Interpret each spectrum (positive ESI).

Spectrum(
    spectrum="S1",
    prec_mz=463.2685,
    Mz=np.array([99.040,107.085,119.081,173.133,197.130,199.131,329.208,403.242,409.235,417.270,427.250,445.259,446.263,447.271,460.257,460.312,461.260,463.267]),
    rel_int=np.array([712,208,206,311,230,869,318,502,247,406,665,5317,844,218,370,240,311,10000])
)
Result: Ion formula C26H39O7+; adduct and structure open. This scan alone may not settle the call. (p = 0.96). RT 239 s.

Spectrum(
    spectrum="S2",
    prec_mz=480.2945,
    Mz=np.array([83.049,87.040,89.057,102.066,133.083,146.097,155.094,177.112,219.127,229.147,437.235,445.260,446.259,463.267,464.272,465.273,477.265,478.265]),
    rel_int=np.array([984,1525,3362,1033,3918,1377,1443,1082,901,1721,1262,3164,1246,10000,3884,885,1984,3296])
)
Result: Losses from the precursor: NH3 to 463.267. Best ion formula, uncertain: C26H42NO7+. Much of the strong signal is not assigned to this ion. RT 239 s.

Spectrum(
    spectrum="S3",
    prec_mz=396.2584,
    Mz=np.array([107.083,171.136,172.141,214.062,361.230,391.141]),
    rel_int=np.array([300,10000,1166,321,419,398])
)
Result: Best ion formula, uncertain: C18H38NO8+. This ion alone may not settle the call. Much of the strong signal is not assigned to this ion. RT 295 s.

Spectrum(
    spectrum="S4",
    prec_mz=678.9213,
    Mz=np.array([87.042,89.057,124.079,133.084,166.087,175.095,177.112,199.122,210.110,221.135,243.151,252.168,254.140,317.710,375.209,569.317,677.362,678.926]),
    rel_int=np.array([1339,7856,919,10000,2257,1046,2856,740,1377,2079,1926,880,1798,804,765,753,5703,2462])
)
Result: Unknown. RT 221 s.

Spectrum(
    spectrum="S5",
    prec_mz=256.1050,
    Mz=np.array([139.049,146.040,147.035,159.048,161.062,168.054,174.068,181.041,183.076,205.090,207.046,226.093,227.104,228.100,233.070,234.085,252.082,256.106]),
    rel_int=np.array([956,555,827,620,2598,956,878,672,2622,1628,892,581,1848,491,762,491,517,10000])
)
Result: Losses from the precursor: CH2O to 226.093. RT 164 s.

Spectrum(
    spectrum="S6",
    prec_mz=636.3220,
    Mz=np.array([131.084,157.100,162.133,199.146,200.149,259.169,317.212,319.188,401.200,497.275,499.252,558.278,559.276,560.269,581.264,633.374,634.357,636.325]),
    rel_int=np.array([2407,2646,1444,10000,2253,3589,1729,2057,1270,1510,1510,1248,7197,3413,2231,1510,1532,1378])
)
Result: Best ion formula, uncertain: C29H50NO14+. This ion alone may not settle the call. (p = 0.60). RT 315 s.

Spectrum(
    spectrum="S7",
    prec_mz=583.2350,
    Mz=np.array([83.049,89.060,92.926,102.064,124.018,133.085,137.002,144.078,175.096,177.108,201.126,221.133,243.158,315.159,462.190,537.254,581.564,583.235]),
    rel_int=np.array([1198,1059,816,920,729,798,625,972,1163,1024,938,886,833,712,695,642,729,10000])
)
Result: Best ion formula, uncertain: C26H40NaO13+. This scan alone may not settle the call. RT 269 s.

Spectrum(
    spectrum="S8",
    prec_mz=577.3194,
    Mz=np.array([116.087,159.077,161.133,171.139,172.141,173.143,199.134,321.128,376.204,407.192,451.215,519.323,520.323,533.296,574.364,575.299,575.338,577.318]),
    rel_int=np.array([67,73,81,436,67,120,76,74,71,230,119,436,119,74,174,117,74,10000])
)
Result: Best ion formula, uncertain: C26H50NaO12+. This scan alone may not settle the call. RT 300 s.

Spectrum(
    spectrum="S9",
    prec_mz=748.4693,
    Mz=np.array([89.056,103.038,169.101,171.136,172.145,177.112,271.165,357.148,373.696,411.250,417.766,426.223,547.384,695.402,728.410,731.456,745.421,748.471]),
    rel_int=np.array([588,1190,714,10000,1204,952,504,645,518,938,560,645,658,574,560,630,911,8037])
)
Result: Ion formula C34H70NO16+; adduct and structure open. This scan alone may not settle the call. RT 305 s.

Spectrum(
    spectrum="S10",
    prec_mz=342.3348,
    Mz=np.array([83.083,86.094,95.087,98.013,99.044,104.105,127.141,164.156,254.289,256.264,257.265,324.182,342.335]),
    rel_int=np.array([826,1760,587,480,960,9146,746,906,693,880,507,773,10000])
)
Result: Best ion formula, uncertain: C21H44NO2+. This scan alone may not settle the call. Much of the strong signal is not assigned to this ion. RT 439 s.

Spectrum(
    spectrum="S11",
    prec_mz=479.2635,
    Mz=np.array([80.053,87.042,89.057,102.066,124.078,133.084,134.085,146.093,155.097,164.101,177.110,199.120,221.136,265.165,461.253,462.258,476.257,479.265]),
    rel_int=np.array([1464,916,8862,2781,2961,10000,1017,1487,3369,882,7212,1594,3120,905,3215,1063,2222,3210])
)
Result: Losses from the precursor: H2O to 461.253. Ion formula C26H39O8+; adduct and structure open. This scan alone may not settle the call. Much of the strong signal is not assigned to this ion. RT 224 s.

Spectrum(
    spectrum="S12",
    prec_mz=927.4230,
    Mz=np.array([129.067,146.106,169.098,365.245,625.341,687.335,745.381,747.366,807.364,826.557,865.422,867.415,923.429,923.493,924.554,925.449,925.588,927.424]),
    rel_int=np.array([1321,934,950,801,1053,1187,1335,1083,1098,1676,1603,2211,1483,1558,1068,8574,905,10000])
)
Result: Best ion formula, uncertain: C43H68NaO20+. This scan alone may not settle the call. RT 359 s.

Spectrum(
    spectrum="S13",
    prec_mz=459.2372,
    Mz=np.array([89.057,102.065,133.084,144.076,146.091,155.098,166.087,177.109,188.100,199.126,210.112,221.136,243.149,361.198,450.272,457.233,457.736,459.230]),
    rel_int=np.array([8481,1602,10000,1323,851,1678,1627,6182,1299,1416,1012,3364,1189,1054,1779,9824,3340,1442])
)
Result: Best ion formula, uncertain: C26H35O7+. This ion alone may not settle the call. Much of the strong signal is not assigned to this ion. RT 199 s.

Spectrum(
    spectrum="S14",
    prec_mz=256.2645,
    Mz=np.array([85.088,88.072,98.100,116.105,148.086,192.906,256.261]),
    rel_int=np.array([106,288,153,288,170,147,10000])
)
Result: Ion formula C16H34NO+; adduct and structure open. This scan alone may not settle the call. RT 423 s.

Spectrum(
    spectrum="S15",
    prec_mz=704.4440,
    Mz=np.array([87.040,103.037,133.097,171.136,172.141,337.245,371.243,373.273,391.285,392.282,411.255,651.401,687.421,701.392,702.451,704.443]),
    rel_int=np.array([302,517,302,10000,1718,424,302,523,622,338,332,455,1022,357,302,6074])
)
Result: Ion formula C32H66NO15+; adduct and structure open. This scan alone may not settle the call. Much of the strong signal is not assigned to this ion. RT 302 s.

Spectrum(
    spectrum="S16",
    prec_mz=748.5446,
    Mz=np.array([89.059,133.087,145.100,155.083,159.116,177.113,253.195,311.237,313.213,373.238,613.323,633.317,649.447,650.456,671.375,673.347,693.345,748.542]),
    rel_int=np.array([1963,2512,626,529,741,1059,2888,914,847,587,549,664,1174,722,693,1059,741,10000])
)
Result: Best ion formula, uncertain: C36H78NO14+. This scan alone may not settle the call. RT 350 s.

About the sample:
Species: Homo sapiens
Acquired on: maXis impact HD
Extract: 90% ethanol-water
Method: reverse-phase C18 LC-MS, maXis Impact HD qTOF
Material: stool (fecal swab)
Data set: American Gut Phase 1 - Metabolomics
Accession: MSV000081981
